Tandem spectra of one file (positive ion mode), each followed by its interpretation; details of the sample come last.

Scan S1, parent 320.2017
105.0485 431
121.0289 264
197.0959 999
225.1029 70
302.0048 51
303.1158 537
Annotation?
Tentative composition C22H26NO+. This scan alone may not settle the call. Some main peaks are unassigned, so the spectrum may be mixed. RT = 7.5 min

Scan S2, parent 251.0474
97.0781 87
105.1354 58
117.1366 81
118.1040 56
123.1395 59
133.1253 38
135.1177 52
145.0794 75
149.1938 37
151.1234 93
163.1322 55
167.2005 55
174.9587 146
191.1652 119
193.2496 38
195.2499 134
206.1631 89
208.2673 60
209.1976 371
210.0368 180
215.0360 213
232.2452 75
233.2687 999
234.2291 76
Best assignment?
Unassigned. RT = 7.5 min

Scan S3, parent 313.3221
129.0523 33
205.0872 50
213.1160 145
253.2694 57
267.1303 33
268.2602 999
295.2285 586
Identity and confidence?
The ion is C19H41N2O+. This scan alone may not settle the call. Some main peaks are unassigned, so the spectrum may be mixed. RT = 7.4 min

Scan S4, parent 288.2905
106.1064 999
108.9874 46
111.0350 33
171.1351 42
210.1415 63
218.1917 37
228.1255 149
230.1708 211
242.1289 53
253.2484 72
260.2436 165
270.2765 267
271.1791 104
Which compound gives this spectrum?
Tentative composition C17H38NO2+. Some main peaks are unassigned, so the spectrum may be mixed. RT = 7.6 min

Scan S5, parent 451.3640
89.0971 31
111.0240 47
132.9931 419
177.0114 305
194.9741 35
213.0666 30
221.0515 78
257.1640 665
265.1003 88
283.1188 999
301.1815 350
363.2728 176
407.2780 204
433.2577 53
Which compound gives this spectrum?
The ion is C24H51O7+. Another ion of the same compound would help confirm this. Some main peaks are unassigned, so the spectrum may be mixed. RT = 7.5 min

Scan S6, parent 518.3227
104.1073 536 [C5H14NO+]
146.9824 62 [C2H5NaO4P+]
313.2748 41 [C19H37O3+]
459.2502 999 [C21H41NaO7P+ loss of C3H9N]
518.3235 110 [C24H50NNaO7P+ precursor]
Identity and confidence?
Probably LPC 16:0, C24H50NO7P, as [M+Na]+. (p = 0.73). RT = 7.7 min

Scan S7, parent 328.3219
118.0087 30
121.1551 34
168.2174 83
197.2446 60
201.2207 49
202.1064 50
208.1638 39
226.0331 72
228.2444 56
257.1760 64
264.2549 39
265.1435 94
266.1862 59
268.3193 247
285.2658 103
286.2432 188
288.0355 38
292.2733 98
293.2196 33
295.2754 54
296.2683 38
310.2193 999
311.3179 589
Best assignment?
Tentative composition C20H42NO2+. Some main peaks are unassigned, so the spectrum may be mixed. RT = 7.6 min

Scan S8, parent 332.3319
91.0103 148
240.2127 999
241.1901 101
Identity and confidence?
Tentative composition C23H42N+. Some main peaks are unassigned, so the spectrum may be mixed. RT = 7.6 min

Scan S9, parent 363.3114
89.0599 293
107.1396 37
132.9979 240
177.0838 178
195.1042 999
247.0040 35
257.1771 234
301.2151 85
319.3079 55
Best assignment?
The ion is C20H43O5+. This scan alone may not settle the call. Some main peaks are unassigned, so the spectrum may be mixed. RT = 7.8 min

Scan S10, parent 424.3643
97.1015 30
99.1172 38
105.0701 97 [C8H9+]
111.1175 45 [C8H15+]
133.0863 999
151.0971 100 [C6H15O4+]
169.1959 36
177.1128 204
195.1234 93 [C8H19O5+]
239.1497 391 [C10H23O6+ loss of C12H27N]
257.2483 59
407.3382 127 [C22H47O6+ loss of NH3]
Identity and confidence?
[M+NH4]+ of C22H46O6; probably Laureth-5, CCCCCCCCCCCCOCCOCCOCCOCCOCCO or a near isomer. Class: Organooxygen compounds. (p = 0.75). RT = 7.6 min.
Possible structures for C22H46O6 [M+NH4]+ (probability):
- Laureth-5, CCCCCCCCCCCCOCCOCCOCCOCCOCCO: 75%
- other: 25%

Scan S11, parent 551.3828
146.9825 999
346.3349 513 [C23H42N2+•]
368.3170 48 [C22H42NO3+ loss of C10H10NNaO]
492.3100 984 [C29H43NNaO4+ loss of C3H9N]
551.3837 253 [C32H52N2NaO4+ precursor]
Which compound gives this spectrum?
Tentative composition C32H52N2NaO4+. Another ion of the same compound would help confirm this. (p = 0.63). RT = 7.6 min

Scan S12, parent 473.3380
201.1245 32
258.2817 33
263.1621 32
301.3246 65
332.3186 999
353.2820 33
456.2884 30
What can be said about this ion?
Mass differences fit C2H8NO4P to 332.3186. Tentative formulas, best first: C28H45N2O4+, score 0.37. RT = 7.5 min

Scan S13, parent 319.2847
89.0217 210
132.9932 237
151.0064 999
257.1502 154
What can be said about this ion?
The ion is C18H39O4+. This scan alone may not settle the call. Some main peaks are unassigned, so the spectrum may be mixed. RT = 8.0 min

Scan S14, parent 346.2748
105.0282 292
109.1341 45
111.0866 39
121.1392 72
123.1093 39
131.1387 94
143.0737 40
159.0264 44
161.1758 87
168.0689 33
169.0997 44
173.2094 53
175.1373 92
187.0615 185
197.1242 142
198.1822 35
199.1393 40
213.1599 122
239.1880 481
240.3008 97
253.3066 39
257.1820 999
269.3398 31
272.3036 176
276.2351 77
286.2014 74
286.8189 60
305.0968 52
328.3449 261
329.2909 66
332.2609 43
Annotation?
Tentative composition C22H36NO2+. Some main peaks are unassigned, so the spectrum may be mixed. RT = 7.5 min

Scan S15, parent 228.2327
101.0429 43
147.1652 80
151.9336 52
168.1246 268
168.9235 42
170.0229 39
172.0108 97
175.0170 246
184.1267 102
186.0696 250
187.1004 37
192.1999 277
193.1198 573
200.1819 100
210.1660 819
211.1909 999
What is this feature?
Tentative composition C14H30NO+. This scan alone may not settle the call. Some main peaks are unassigned, so the spectrum may be mixed. RT = 7.4 min

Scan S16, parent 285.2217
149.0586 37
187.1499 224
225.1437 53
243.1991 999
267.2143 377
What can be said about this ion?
The ion is C20H29O+. This scan alone may not settle the call. Some main peaks are unassigned, so the spectrum may be mixed. RT = 8.0 min

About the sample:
Organism or sample type: Homo sapiens
MS platform: LTQ Orbitrap Velos
Treatment: SARS-CoV-2 infection (USA-WA1/2020)
Strain: HEK293T-ACE2
Material: cells
Project: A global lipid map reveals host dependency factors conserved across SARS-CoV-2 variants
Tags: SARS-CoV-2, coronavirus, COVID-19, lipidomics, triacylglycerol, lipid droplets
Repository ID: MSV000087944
